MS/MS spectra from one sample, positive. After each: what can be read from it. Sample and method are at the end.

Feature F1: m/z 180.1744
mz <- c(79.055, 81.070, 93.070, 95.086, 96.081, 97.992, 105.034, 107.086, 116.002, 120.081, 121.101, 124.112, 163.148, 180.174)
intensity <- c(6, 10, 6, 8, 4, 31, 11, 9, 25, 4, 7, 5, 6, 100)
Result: Tentative composition C12H22N+. This scan alone may not settle the call. (p = 0.83). RT 7.3 min.
Peaks:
180.174 = C12H22N+ (precursor)
163.148 = C12H19+ (NH3 lost)
124.112 = C8H14N+ (C4H8 lost)
121.101 = C9H13+ (C3H9N lost)
107.086 = C8H11+ (C4H11N lost)
96.081 = C6H10N+ (C6H12 lost)
95.086 = C7H11+ (C5H11N lost)
93.070 = C7H9+ (C5H13N lost)
81.070 = C6H9+ (C6H13N lost)
79.055 = C6H7+ (C6H15N lost)

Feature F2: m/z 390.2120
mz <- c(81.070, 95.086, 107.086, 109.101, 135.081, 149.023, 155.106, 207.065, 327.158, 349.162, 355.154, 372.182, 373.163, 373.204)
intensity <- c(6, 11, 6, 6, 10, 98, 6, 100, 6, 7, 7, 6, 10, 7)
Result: Tentative composition C18H32NO8+. This ion alone may not settle the call. (p = 0.77). RT 7.4 min.
Peaks:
207.065 = C11H11O4+ (C7H21NO4 lost)
155.106 = C9H15O2+
149.023 = C8H5O3+
135.081 = C9H11O+
109.101 = C8H13+
107.086 = C8H11+
95.086 = C7H11+
81.070 = C6H9+

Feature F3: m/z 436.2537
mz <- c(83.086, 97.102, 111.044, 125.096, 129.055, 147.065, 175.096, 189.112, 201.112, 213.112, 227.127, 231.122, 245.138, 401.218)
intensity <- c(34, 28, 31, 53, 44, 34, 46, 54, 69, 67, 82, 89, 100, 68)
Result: Tentative composition C20H38NO9+. RT 7.3 min.
Peaks:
401.218 = C20H33O8+ (H2O + NH3 lost)
245.138 = C12H21O5+ (C8H17NO4 lost)
231.122 = C11H19O5+
227.127 = C12H19O4+
213.112 = C11H17O4+
201.112 = C10H17O4+
189.112 = C9H17O4+
175.096 = C8H15O4+
147.065 = C6H11O4+
129.055 = C6H9O3+
125.096 = C8H13O+
111.044 = C6H7O2+
97.102 = C7H13+
83.086 = C6H11+

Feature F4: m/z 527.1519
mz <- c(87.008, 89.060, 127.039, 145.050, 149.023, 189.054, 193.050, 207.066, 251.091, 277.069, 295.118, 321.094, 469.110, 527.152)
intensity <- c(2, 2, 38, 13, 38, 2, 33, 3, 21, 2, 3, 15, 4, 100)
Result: By mass alone: 149.023 C8H5O3+, 127.039 C6H7O3+, 89.060 C4H9O2+. Commonly read as 149.023 (phthalate), though other structures fit. No confident formula. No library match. RT 7.4 min.

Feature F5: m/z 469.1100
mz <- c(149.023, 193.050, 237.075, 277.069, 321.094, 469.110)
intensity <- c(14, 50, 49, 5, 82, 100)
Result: [M+Na]+ of C22H22O10; a weak lead is O=C(O)c1ccccc1C(=O)OCCOCCOCCOC(=O)c1ccccc1C(=O)O or something close to it. Class: Carboxylic acids and derivatives. (p = 0.51). RT 6.9 min.
Peaks:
469.110 = C22H22NaO10+ (precursor)
321.094 = C14H18NaO7+ (C8H4O3 lost)
277.069 = C12H14NaO6+ (C10H8O4 lost)
237.075 = C12H13O5+
193.050 = C10H9O4+
149.023 = C8H5O3+

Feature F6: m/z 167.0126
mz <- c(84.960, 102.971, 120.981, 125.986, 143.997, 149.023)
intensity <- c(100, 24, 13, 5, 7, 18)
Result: Reads as calcium adduct ion (CaC5H7N2O2+). This scan alone may not settle the call. (p = 0.87). RT 6.8 min.

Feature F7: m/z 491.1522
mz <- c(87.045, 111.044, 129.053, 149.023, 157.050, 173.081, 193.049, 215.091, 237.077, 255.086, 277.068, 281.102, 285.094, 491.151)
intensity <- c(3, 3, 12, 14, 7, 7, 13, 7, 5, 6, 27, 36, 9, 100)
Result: By mass alone: 157.050 C7H9O4+, 111.044 C6H7O2+, 87.045 C4H7O2+. No confident formula. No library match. RT 7.2 min.

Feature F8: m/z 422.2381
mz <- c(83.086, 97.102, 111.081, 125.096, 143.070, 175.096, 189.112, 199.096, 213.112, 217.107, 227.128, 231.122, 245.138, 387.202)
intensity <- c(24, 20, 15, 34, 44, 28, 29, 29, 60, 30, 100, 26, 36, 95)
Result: Tentative composition C19H36NO9+. RT 6.9 min.
Peaks:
387.202 = C19H31O8+ (H2O + NH3 lost)
245.138 = C12H21O5+ (C7H15NO4 lost)
231.122 = C11H19O5+ (C8H17NO4 lost)
227.128 = C12H19O4+ (C7H17NO5 lost)
217.107 = C10H17O5+
213.112 = C11H17O4+
199.096 = C10H15O4+
189.112 = C9H17O4+
175.096 = C8H15O4+
143.070 = C7H11O3+
125.096 = C8H13O+
111.081 = C7H11O+
97.102 = C7H13+
83.086 = C6H11+

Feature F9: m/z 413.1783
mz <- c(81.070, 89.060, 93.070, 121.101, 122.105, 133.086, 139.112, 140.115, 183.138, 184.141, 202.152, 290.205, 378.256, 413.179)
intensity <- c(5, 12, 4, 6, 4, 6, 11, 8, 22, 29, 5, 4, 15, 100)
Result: Tentative composition C18H30NaO9+. This ion alone may not settle the call. RT 6.7 min.

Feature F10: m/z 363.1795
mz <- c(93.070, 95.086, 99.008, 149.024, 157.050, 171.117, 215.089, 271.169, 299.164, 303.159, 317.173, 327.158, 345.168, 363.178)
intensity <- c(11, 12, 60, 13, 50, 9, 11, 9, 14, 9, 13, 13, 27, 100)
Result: Precursor loses 2 H2O to 327.158, C2H4O2 to 303.159, CH2O2 + H2O to 299.164. By mass alone: 171.117 C13H15+, 99.008 C4H3O3+, 95.086 C7H11+, 93.070 C7H9+. No confident formula. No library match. RT 6.9 min.

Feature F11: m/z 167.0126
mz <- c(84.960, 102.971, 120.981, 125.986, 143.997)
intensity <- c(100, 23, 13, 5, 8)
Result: Reads as inorganic or metal-containing ion. (p = 0.80). RT 7.3 min.

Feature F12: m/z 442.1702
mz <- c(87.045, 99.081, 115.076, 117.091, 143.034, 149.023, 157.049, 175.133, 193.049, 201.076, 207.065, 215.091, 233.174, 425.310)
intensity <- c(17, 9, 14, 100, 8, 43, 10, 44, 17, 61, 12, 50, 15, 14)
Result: Ion C20H28NO10+, likely [M+NH4]+ of C20H24O10; structure open. (p = 0.78). RT 7.1 min.
Peaks:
215.091 = C10H15O5+
207.065 = C11H11O4+
201.076 = C9H13O5+
193.049 = C10H9O4+
175.133 = C9H19O3+
157.049 = C7H9O4+
149.023 = C8H5O3+
143.034 = C6H7O4+
117.091 = C6H13O2+
115.076 = C6H11O2+
99.081 = C6H11O+
87.045 = C4H7O2+

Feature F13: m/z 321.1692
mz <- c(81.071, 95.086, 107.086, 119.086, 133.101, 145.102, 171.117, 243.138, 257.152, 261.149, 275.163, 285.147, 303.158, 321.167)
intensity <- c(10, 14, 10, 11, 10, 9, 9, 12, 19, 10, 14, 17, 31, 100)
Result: Precursor loses C2H4O2 to 261.149. By mass alone: 171.117 C13H15+, 145.102 C11H13+, 133.101 C10H13+, 119.086 C9H11+, 107.086 C8H11+, 95.086 C7H11+, 81.071 C6H9+. No confident formula. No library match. RT 6.9 min.

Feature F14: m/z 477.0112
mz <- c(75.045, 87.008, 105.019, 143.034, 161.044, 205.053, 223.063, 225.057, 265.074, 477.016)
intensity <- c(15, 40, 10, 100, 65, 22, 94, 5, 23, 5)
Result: By mass alone: 105.019 C3H5O4+, 87.008 C3H3O3+, 75.045 C3H7O2+. No confident formula. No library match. RT 7.4 min.

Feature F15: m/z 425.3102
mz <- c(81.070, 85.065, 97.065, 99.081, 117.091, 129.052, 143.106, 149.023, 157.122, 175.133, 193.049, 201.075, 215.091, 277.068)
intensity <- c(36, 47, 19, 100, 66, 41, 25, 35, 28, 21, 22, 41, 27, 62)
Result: Ion C21H45O8+, likely [M+H]+ of C21H44O8; structure open. (p = 0.77). RT 7.1 min.
Peaks:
215.091 = C10H15O5+
201.075 = C9H13O5+
175.133 = C9H19O3+
157.122 = C9H17O2+
143.106 = C8H15O2+
117.091 = C6H13O2+
99.081 = C6H11O+
97.065 = C6H9O+
85.065 = C5H9O+
81.070 = C6H9+

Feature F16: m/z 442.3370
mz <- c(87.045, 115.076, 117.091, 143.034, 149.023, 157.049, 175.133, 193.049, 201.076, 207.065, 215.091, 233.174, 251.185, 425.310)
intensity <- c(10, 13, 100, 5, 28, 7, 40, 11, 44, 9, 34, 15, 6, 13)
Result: [M+NH4]+ of C21H44O8; best candidate, uncertain: PPG (7), CC(O)COC(C)COC(C)COC(C)COC(C)COC(C)COC(C)CO. Class: Organooxygen compounds. (p = 0.70). RT 7.0 min.
Chance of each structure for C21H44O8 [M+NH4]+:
PPG (7), CC(O)COC(C)COC(C)COC(C)COC(C)COC(C)COC(C)CO, p=70%
CC(O)COCC(C)OCC(C)OCC(C)OCC(C)OCC(C)OCC(C)O, p=4%
other, p=26%
Peaks:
233.174 = C12H25O4+
215.091 = C10H15O5+
201.076 = C9H13O5+
175.133 = C9H19O3+
157.049 = C7H9O4+
143.034 = C6H7O4+
117.091 = C6H13O2+
115.076 = C6H11O2+
87.045 = C4H7O2+

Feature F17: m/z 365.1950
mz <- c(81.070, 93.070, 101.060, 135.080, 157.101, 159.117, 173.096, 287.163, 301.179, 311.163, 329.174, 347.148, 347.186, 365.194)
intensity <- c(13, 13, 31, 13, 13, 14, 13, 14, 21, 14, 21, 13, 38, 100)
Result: Precursor loses H2O to 347.186, 2 H2O to 329.174, CH2O2 + H2O to 301.179. By mass alone: 173.096 C12H13O+, 159.117 C12H15+, 135.080 C9H11O+, 101.060 C5H9O2+, 93.070 C7H9+, 81.070 C6H9+. No confident formula. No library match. RT 7.0 min.

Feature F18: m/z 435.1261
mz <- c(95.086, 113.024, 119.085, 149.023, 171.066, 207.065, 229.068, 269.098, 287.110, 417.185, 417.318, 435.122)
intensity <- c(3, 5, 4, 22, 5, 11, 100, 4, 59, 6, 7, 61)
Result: By mass alone: 149.023 C8H5O3+. Commonly read as 149.023 (phthalate), though other structures fit. Tentative formulas, best first: C25H23O5S+, score 0.18. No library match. RT 6.6 min.

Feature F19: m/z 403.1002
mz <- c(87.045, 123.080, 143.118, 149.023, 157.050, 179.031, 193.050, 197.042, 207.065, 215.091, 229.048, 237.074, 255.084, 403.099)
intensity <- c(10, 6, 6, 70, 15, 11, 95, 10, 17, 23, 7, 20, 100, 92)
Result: By mass alone: 149.023 C8H5O3+, 123.080 C8H11O+, 87.045 C4H7O2+. Commonly read as 149.023 (phthalate), though other structures fit. Tentative formulas, best first: C18H20NaO9+, score 0.20. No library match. RT 6.9 min.

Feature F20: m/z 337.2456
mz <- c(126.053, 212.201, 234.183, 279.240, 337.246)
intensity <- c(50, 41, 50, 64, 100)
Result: Tentative composition C17H34N2NaO3+. (p = 0.59). RT 7.1 min.
Chance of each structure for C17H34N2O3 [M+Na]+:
2-[3-(decanoylamino)propyl-dimethylazaniumyl]acetate, CCCCCCCCCC(=O)NCCC[N+](C)(C)CC(=O)[O-], p=17%
CCCCCCCCCCC(=O)NCCN(CC)CC(=O)O (in silico), p=5%
other, p=78%
Peaks:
337.246 = C17H34N2NaO3+ (precursor)
279.240 = C15H32N2NaO+ (C2H2O2 lost)
234.183 = C13H25NNaO+ (C4H9NO2 lost)
212.201 = C13H26NO+ (C4H8NNaO2 lost)
126.053 = C4H9NNaO2+

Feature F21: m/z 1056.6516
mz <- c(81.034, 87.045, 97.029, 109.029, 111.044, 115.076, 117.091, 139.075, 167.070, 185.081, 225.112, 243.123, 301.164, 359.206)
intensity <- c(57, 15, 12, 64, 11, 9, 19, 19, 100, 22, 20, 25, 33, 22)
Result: By mass alone: 117.091 C6H13O2+, 115.076 C6H11O2+, 111.044 C6H7O2+, 109.029 C6H5O2+, 97.029 C5H5O2+, 87.045 C4H7O2+, 81.034 C5H5O+. No confident formula. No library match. RT 6.7 min.

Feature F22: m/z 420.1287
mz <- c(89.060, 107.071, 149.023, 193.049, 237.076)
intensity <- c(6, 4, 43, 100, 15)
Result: [M+NH4]+ of C20H18O9; a weak lead is O=C(O)c1ccccc1C(=O)OCCOCCOC(=O)c1ccccc1C(=O)O or something close to it. (p = 0.52). RT 6.9 min.
Chance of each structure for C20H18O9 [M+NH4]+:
O=C(O)c1ccccc1C(=O)OCCOCCOC(=O)c1ccccc1C(=O)O, p=21%
O=C(O)c1ccc(C(=O)OCCOC(=O)c2ccc(C(=O)OCCO)cc2)cc1, p=18%
O=C(O)c1ccccc1C(=O)OC(=O)c1ccccc1C(=O)OCCOCCO, p=7%
other, p=54%
Peaks:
237.076 = C12H13O5+ (C8H9NO4 lost)
193.049 = C10H9O4+
149.023 = C8H5O3+
89.060 = C4H9O2+

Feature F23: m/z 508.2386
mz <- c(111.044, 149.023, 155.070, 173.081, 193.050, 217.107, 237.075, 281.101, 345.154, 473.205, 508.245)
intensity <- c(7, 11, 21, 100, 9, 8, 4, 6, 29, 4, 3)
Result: Ion C22H38NO12+, likely [M+NH4]+ of C22H34O12; structure open. Class: Carboxylic acids and derivatives. (p = 0.87). RT 7.2 min.
Chance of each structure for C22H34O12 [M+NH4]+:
O=C(O)CCCCC(=O)OCCOC(=O)CCCCC(=O)OCCOC(=O)CCCCC(=O)O (in silico), p=19%
bis[2-[2-(4-oxobutanoyloxy)ethoxy]ethyl] hexanedioate, O=CCCC(=O)OCCOCCOC(=O)CCCCC(=O)OCCOCCOC(=O)CCC=O, p=3%
other, p=78%
Peaks:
508.245 = C22H38NO12+ (precursor)
345.154 = C16H25O8+ (C6H13NO4 lost)
217.107 = C10H17O5+
193.050 = C10H9O4+
173.081 = C8H13O4+
155.070 = C8H11O3+
149.023 = C8H5O3+
111.044 = C6H7O2+

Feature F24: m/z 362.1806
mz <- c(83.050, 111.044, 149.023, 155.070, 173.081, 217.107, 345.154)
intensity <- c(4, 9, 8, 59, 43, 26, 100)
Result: [M+NH4]+ of C16H24O8; best candidate, uncertain: 1,4,11,14-tetraoxacycloicosane-5,10,15,20-tetrone, O=C1CCCCC(=O)OCCOC(=O)CCCCC(=O)OCCO1. Class: Carboxylic acids and derivatives. (p = 0.54). RT 7.5 min.
Chance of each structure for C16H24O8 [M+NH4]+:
1,4,11,14-tetraoxacycloicosane-5,10,15,20-tetrone, O=C1CCCCC(=O)OCCOC(=O)CCCCC(=O)OCCO1, p=54%
1,6,11,16-tetraoxacycloicosane-2,5,12,15-tetrone, O=C1CCC(=O)OCCCCOC(=O)CCC(=O)OCCCCO1, p=3%
other, p=43%
Peaks:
345.154 = C16H25O8+ (NH3 lost)
217.107 = C10H17O5+ (C6H11NO3 lost)
173.081 = C8H13O4+ (C8H15NO4 lost)
155.070 = C8H11O3+
149.023 = C8H5O3+
111.044 = C6H7O2+
83.050 = C5H7O+

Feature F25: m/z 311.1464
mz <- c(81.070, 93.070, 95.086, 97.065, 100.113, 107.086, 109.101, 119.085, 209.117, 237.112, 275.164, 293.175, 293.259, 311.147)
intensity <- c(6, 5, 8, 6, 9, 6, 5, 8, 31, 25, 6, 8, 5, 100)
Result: Tentative composition C14H24NaO6+. This ion alone may not settle the call. (p = 0.86). RT 7.1 min.
Peaks:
311.147 = C14H24NaO6+ (precursor)
237.112 = C13H17O4+ (CH7NaO2 lost)
209.117 = C12H17O3+ (C2H7NaO3 lost)
119.085 = C9H11+ (C5H13NaO6 lost)
109.101 = C8H13+
107.086 = C8H11+
97.065 = C6H9O+
95.086 = C7H11+
93.070 = C7H9+
81.070 = C6H9+

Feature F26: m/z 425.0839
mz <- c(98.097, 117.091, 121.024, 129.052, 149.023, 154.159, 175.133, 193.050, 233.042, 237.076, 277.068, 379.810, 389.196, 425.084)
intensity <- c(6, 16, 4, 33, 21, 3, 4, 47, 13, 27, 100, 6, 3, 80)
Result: [M+Na]+ of C20H18O9; a weak lead is O=C(O)c1ccccc1C(=O)OCCOCCOC(=O)c1ccccc1C(=O)O or something close to it. (p = 0.51). RT 6.9 min.
Chance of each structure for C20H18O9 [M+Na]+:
O=C(O)c1ccccc1C(=O)OCCOCCOC(=O)c1ccccc1C(=O)O, p=26%
O=C(O)c1ccc(C(=O)OCCOC(=O)c2ccc(C(=O)OCCO)cc2)cc1, p=6%
other, p=68%
Peaks:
425.084 = C20H18NaO9+ (precursor)
277.068 = C12H14NaO6+ (C8H4O3 lost)
237.076 = C12H13O5+ (C8H5NaO4 lost)
233.042 = C10H10NaO5+ (C10H8O4 lost)
193.050 = C10H9O4+
149.023 = C8H5O3+
129.052 = C4H10NaO3+

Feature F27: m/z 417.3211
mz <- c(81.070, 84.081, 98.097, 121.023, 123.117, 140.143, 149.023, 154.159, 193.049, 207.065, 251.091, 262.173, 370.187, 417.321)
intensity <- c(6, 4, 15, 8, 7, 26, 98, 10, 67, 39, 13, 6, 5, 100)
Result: By mass alone: 154.159 C10H20N+, 149.023 C8H5O3+, 140.143 C9H18N+, 123.117 C9H15+, 98.097 C6H12N+, 81.070 C6H9+. Commonly read as 149.023 (phthalate), though other structures fit. No confident formula. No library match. RT 7.3 min.

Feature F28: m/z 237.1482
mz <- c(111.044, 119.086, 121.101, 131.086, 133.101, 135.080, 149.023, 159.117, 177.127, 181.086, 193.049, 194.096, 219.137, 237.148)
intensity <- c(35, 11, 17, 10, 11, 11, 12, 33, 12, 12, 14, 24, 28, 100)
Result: Ion C14H21O3+, likely [M+H]+ of C14H20O3; structure open. (p = 0.85). RT 6.9 min.
Peaks:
237.148 = C14H21O3+ (precursor)
181.086 = C10H13O3+ (C4H8 lost)
177.127 = C12H17O+ (C2H4O2 lost)
159.117 = C12H15+ (C2H6O3 lost)
135.080 = C9H11O+ (C5H10O2 lost)
133.101 = C10H13+ (C4H8O3 lost)
131.086 = C10H11+ (C4H10O3 lost)
121.101 = C9H13+ (C5H8O3 lost)
119.086 = C9H11+ (C5H10O3 lost)
111.044 = C6H7O2+ (C8H14O lost)

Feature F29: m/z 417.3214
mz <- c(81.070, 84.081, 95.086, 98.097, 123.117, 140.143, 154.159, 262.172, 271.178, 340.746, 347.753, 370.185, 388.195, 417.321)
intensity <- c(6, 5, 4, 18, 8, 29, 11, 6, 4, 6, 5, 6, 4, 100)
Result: By mass alone: 154.159 C10H20N+, 140.143 C9H18N+, 123.117 C9H15+, 98.097 C6H12N+, 95.086 C7H11+, 84.081 C5H10N+, 81.070 C6H9+. Commonly read as 84.081 (lysine or pipecolate immonium), though other structures fit. No confident formula. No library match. RT 7.0 min.

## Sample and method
Source given for the study: environmental samples
Instrument: Q Exactive
Preparation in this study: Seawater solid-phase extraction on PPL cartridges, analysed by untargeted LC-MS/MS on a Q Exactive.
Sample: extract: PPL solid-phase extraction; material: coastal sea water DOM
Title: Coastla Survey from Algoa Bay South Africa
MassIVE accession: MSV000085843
